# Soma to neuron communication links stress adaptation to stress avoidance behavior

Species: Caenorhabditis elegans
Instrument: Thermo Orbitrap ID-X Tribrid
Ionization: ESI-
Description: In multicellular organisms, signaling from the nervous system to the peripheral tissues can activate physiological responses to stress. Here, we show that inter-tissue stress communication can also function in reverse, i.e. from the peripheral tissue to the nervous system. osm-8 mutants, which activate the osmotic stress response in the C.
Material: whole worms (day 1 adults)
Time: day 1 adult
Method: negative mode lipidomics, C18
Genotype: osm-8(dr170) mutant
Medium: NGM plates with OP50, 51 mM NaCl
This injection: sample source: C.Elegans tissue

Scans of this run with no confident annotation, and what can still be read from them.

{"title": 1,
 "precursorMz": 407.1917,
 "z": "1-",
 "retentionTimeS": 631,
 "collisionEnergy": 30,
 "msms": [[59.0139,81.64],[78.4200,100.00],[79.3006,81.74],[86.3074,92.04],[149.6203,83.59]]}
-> Ion formula C18H31O10-; adduct and structure open. This ion alone may not settle the call. Some main peaks are unassigned, so the spectrum may be mixed.

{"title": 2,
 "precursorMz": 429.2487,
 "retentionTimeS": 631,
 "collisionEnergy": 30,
 "msms": [[59.0139,100.00,"C2H3O2-"],[71.8945,21.88],[87.0091,26.49,"C3H3O3-"],[250.0704,27.81],[426.4281,22.58]]}
-> Best ion formula, uncertain: C22H37O8-. The spectrum may be mixed.

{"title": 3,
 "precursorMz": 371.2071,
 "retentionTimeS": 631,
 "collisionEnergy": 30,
 "msms": [[59.0138,100.00,"C2H3O2-"],[97.0656,20.86,"C6H9O-"],[154.2536,16.38],[220.9845,19.74],[363.5733,18.53]]}
-> Ion formula C19H31O7-; adduct and structure open. The spectrum may be mixed.

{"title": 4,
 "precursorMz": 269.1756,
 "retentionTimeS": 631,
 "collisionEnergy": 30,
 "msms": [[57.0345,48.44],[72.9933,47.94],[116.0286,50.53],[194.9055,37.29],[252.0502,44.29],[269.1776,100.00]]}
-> Best ion formula, uncertain: C15H25O4-. The spectrum may be mixed.

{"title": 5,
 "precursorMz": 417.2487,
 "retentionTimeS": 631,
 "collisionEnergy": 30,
 "msms": [[58.0625,9.80],[59.0138,100.00,"C2H3O2-"],[65.0719,9.28],[73.9515,10.59],[126.9453,9.70],[143.0718,12.45,"C7H11O3-"],[189.0072,10.65],[201.0344,10.59]]}
-> Best ion formula, uncertain: C21H37O8-. The spectrum may be mixed.

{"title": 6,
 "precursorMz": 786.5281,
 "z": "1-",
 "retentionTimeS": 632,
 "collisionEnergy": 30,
 "msms": [[267.1954,2.69],[267.2329,100.00,"C17H31O2-"],[268.2339,3.35],[279.2336,3.77],[281.2483,54.59,"C18H33O2-"],[281.2854,3.56],[282.2509,2.36],[305.2489,2.56],[306.2516,2.15],[754.5095,2.58],[786.5259,21.34,"C42H77NO10P- precursor"]]}
-> Best ion formula, uncertain: C42H77NO10P-.

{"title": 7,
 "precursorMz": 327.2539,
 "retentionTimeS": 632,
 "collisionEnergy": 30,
 "msms": [[57.0631,20.83],[59.0138,70.36,"C2H3O2-"],[71.9585,24.28],[80.9394,22.28],[113.0605,37.87,"C6H9O2-"],[207.2191,20.69],[327.2545,100.00,"C19H35O4- precursor"]]}
-> Ion formula C19H35O4-; adduct and structure open. This scan alone may not settle the call. The spectrum may be mixed.

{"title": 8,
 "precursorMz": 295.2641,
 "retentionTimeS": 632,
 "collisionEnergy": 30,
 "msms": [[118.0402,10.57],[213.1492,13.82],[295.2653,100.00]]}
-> Best ion formula, uncertain: C19H35O2-. This scan alone may not settle the call. The spectrum may be mixed.

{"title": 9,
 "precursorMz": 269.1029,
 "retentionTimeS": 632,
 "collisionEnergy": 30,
 "msms": [[72.9934,100.00,"C2HO3-"],[181.1899,66.07],[269.1023,85.87,"C13H17O6- precursor"]]}
-> Best ion formula, uncertain: C13H17O6-. This scan alone may not settle the call. The spectrum may be mixed.

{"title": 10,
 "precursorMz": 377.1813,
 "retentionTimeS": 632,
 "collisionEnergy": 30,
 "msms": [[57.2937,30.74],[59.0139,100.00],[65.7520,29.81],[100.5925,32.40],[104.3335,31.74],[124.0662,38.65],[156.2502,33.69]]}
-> Best ion formula, uncertain: C17H29O9-. This scan alone may not settle the call. Some main peaks are unassigned, so the spectrum may be mixed.

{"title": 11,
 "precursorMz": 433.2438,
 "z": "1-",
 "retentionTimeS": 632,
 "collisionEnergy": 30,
 "msms": [[59.0140,100.00,"C2H3O2-"],[87.0090,34.86,"C3H3O3-"],[143.0715,32.28,"C7H11O3-"],[244.9773,23.83],[279.7378,20.53],[328.1548,19.65]]}
-> Best ion formula, uncertain: C21H37O9-. This scan alone may not settle the call. The spectrum may be mixed.

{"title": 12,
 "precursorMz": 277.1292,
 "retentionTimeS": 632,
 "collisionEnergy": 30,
 "msms": [[59.0139,100.00,"C2H3O2-"],[73.0999,34.81],[193.0898,34.55],[217.1088,47.26,"C10H17O5-"],[241.8962,34.17]]}
-> Best ion formula, uncertain: C12H21O7-. The spectrum may be mixed.

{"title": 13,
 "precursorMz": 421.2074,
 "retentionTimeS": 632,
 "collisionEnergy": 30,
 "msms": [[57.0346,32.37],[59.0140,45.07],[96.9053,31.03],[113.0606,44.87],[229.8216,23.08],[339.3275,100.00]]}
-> Best ion formula, uncertain: C19H33O10-. This scan alone may not settle the call. The spectrum may be mixed.

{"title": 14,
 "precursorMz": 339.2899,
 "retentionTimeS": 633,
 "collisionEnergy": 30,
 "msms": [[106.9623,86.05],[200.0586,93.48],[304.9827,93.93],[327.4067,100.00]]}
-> Best ion formula, uncertain: C21H39O3-. The spectrum may be mixed.

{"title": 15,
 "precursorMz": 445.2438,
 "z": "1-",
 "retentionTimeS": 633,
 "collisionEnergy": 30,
 "msms": [[59.0138,100.00,"C2H3O2-"],[67.0353,15.86],[87.0090,26.71,"C3H3O3-"],[97.0657,15.84,"C6H9O-"],[194.1438,15.14],[249.8179,14.65],[255.7810,13.70]]}
-> Best ion formula, uncertain: C22H37O9-. This scan alone may not settle the call. The spectrum may be mixed.

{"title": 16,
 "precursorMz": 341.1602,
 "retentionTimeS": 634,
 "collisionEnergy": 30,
 "msms": [[57.0348,61.21,"C3H5O-"],[59.0140,100.00,"C2H3O2-"],[230.7524,46.07],[239.0433,50.12]]}
-> Best ion formula, uncertain: C17H25O7-. The spectrum may be mixed.

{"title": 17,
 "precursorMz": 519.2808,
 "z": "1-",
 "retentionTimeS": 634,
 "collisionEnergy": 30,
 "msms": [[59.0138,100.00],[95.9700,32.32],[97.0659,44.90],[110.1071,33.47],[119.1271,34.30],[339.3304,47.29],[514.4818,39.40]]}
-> Ion formula C25H43O11-; adduct and structure open. This scan alone may not settle the call. Some main peaks are unassigned, so the spectrum may be mixed. The spectrum may be mixed.

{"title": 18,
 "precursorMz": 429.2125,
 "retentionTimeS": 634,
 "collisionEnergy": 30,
 "msms": [[58.9262,18.03],[59.0138,100.00,"C2H3O2-"],[122.0253,16.58],[143.0727,22.08],[393.0807,22.12]]}
-> Best ion formula, uncertain: C21H33O9-. This scan alone may not settle the call. The spectrum may be mixed.

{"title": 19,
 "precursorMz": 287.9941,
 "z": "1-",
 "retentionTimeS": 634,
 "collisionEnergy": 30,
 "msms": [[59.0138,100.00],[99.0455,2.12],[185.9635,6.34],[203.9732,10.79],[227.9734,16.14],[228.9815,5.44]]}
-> Mass differences fit C2H4O2 to 227.9734. Tentative formulas, best first: C6H11NO8PS- (score 0.50, explains 95%). Top candidate: [M-H]- of C6H12NO8PS. Assuming C6H11NO8PS-: fragment formulas: 227.9734 C4H7NO6PS-, 203.9732 C2H7NO6PS-, 185.9635 C2H5NO5PS-, 59.0138 C2H3O2-. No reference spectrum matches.
